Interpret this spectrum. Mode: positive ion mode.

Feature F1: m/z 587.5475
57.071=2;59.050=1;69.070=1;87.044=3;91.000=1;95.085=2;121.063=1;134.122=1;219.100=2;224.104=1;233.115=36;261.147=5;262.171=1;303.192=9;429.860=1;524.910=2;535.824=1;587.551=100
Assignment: Ion formula probably C36H72N2NaO2+. This ion alone may not settle the call. RT = 7.6 min

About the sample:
Source: Homo sapiens
Mass spectrometer: Q Exactive
Method: C18 positive ESI, Q Exactive
Material: oral cavity
Extract: ethanol-water (9:1)
Clinical group: healthy
Project: Amerindians UrbanizationGradient
Accession: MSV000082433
